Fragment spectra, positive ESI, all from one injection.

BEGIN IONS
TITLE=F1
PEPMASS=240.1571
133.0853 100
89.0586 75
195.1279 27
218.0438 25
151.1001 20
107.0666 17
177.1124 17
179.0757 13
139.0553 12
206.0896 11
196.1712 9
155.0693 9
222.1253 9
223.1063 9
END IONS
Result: Low-mass fragments fit 155.0693 C8H11O3+, 133.0853 C6H13O3+. Possible markers: 133.0853 (polyethylene glycol unit). No confident formula. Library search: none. RT = 1.0 min

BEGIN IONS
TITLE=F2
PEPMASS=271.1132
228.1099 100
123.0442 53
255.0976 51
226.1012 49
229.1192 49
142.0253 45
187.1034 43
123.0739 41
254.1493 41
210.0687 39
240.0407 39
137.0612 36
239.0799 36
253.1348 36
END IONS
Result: Low-mass fragments fit 123.0442 C7H7O2+. No confident formula. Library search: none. RT = 1.6 min

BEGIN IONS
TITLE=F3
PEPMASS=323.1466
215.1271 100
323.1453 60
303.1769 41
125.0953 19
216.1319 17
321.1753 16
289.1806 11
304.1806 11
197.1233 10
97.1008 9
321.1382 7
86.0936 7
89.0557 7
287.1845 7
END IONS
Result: Low-mass fragments fit 125.0953 C8H13O+, 97.1008 C7H13+. No confident formula. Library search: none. RT = 3.3 min

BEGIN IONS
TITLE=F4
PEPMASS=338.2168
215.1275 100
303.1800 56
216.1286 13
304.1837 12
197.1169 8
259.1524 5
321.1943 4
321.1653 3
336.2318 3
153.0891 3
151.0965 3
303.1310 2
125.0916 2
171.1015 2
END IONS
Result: Ion C15H32NO7+, likely [M+NH4]+ of C15H28O7; structure open. Much of the strong signal is not assigned to this ion. RT = 3.3 min

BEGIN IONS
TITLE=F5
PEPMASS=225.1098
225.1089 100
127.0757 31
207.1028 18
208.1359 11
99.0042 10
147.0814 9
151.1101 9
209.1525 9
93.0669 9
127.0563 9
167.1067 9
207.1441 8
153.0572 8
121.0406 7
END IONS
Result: Ion formula probably C10H18NaO4+. A better scan would help confirm this. RT = 3.3 min

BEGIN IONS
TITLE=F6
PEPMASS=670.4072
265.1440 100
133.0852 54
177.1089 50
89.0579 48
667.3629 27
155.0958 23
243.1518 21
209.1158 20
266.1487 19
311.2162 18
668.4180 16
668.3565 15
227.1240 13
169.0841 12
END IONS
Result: Low-mass fragments fit 133.0852 C6H13O3+. Possible markers: 133.0852 (polyethylene glycol unit). No confident formula. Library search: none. RT = 3.6 min

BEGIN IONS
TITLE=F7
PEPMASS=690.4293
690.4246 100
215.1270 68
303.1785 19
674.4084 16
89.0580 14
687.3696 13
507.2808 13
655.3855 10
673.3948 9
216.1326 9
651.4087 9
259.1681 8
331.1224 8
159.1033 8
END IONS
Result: Ion C31H64NO15+, likely [M+NH4]+ of C31H60O15; structure open. A better scan would help confirm this. Confidence 0.82. RT = 3.8 min.
Peak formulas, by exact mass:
159.1033: C11H13N+•
215.1270: C11H19O4+
259.1681: C17H23O2+
303.1785: C15H27O6+
331.1224: C11H23O11+
655.3855: C31H59O14+ (loss of H2O + NH3)
690.4246: C31H64NO15+ (precursor)
Possible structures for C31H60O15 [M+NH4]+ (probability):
O=C(O)CCCCCCCC(=O)OCCOCCOCCOCCOCCOCCOCCOCCOCCOCCOCCO (in silico): 0.16
not listed: 0.84

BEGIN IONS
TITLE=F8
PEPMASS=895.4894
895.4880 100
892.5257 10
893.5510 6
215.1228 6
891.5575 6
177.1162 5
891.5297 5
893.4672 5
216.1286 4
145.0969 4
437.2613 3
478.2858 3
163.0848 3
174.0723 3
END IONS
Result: Low-mass fragments fit 145.0969 C6H13N2O2+. No confident formula. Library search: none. RT = 4.5 min

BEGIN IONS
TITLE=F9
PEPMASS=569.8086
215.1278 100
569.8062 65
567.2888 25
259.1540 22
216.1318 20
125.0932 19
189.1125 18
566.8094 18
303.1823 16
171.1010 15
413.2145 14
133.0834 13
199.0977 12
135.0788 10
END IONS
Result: Low-mass fragments fit 171.1010 C9H15O3+. No confident formula. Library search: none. RT = 4.6 min

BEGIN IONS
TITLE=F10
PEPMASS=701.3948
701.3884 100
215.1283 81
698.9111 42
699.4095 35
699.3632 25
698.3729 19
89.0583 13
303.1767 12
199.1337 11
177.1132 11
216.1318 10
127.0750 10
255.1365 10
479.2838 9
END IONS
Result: Low-mass fragments fit 127.0750 C7H11O2+. No confident formula. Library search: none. RT = 4.6 min

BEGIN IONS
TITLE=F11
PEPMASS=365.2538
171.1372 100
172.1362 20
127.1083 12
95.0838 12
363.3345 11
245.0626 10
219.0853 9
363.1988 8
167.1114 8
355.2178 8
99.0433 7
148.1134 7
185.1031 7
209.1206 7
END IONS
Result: Low-mass fragments fit 171.1372 C10H19O2+, 99.0433 C5H7O2+. No confident formula. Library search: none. RT = 4.7 min

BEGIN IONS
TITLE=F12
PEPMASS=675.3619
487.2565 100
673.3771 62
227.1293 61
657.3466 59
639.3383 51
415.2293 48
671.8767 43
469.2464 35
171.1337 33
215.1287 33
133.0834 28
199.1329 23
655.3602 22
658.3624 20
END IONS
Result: Mass differences fit 2 H2O to 639.3383. No confident formula. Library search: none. RT = 4.9 min

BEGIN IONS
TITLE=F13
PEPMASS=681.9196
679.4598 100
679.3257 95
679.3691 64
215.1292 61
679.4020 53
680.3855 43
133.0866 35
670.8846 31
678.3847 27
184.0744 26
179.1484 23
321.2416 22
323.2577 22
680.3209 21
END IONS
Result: No confident formula. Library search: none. RT = 5.0 min

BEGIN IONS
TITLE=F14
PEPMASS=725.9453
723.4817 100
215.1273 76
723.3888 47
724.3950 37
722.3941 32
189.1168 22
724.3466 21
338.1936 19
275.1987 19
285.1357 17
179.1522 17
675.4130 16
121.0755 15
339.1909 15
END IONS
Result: Low-mass fragments fit 121.0755 C7H9N2+. No confident formula. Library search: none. RT = 5.0 min

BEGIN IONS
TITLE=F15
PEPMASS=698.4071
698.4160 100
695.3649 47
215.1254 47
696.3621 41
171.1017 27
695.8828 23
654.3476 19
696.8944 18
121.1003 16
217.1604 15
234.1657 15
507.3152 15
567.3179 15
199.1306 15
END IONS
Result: Low-mass fragments fit 121.1003 C9H13+. No confident formula. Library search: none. RT = 5.2 min

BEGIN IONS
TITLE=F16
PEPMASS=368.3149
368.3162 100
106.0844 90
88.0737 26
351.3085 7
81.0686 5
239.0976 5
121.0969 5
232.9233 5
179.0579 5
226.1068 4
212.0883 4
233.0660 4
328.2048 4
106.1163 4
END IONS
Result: Ion formula C22H42NO3+; adduct and structure open. A better scan would help confirm this. Much of the strong signal is not assigned to this ion. RT = 5.3 min

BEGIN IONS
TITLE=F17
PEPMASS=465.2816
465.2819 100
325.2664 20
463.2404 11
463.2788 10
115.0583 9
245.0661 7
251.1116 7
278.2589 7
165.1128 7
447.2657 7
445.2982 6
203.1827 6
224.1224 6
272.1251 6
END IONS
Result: Low-mass fragments fit 165.1128 C8H13N4+. No confident formula. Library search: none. RT = 5.5 min

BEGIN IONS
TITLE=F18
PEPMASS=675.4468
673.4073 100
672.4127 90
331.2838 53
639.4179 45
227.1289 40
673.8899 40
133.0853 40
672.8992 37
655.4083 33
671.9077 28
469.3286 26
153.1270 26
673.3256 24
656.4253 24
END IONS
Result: Low-mass fragments fit 153.1270 C10H17O+, 133.0853 C6H13O3+. Possible markers: 133.0853 (polyethylene glycol unit). No confident formula. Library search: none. RT = 5.6 min

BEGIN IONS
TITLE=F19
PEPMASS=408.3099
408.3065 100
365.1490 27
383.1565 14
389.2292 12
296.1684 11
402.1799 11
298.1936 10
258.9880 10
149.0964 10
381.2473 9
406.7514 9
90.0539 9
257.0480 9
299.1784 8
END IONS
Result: Ion formula probably C22H43NNaO4+. Another ion of the same compound would help confirm this. RT = 5.7 min

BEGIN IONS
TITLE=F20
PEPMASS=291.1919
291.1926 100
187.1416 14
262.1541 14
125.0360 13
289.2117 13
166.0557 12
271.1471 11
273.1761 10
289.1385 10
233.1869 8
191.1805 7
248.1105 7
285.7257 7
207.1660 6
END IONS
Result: Ion formula probably C16H28NaO3+. Another ion of the same compound would help confirm this. RT = 5.8 min

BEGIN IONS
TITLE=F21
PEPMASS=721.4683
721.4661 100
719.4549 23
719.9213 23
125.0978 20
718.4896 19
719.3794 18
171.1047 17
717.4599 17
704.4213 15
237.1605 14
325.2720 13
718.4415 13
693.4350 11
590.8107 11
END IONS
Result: Ion formula probably C44H65O8+. A better scan would help confirm this. RT = 5.8 min

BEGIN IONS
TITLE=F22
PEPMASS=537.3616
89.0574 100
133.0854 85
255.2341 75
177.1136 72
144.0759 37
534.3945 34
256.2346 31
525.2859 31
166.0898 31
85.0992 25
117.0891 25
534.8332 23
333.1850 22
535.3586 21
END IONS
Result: Low-mass fragments fit 144.0759 C5H10N3O2+, 133.0854 C6H13O3+. Possible markers: 133.0854 (polyethylene glycol unit). No confident formula. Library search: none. RT = 6.8 min

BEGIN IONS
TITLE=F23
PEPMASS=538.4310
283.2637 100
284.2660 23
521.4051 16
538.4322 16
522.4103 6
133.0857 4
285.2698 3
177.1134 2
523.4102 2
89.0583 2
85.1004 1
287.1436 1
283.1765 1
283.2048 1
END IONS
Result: Ion formula probably C28H60NO8+. Another ion of the same compound would help confirm this. RT = 7.4 min

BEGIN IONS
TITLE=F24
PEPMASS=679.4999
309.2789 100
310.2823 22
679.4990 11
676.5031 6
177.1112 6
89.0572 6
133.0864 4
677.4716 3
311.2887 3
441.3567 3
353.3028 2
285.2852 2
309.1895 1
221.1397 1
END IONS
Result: Ion formula probably C36H71O11+. Another ion of the same compound would help confirm this. RT = 7.5 min

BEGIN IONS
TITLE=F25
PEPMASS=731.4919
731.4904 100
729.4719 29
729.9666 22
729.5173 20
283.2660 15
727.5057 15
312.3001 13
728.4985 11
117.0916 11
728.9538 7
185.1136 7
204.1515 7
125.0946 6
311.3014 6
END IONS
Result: No confident formula. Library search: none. RT = 8.2 min

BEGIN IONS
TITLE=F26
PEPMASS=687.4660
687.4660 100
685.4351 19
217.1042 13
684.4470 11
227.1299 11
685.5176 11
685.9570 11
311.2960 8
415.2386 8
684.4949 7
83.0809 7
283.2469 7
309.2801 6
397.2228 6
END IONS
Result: No confident formula. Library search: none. RT = 8.2 min

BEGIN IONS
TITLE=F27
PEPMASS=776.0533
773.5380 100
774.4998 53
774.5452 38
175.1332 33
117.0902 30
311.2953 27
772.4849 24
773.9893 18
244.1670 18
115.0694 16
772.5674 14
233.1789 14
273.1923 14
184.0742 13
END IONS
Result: Low-mass fragments fit 117.0902 C6H13O2+. No confident formula. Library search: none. RT = 8.3 min

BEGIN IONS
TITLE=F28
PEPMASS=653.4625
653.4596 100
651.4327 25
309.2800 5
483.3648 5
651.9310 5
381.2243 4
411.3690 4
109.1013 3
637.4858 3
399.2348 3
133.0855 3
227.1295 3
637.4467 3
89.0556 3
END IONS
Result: Low-mass fragments fit 133.0855 C6H13O3+, 109.1013 C8H13+. No confident formula. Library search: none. RT = 8.4 min

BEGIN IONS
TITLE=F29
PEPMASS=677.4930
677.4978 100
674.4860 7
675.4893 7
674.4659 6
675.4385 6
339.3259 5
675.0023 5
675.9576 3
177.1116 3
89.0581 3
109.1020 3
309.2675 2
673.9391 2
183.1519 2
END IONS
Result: No confident formula. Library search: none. RT = 8.4 min
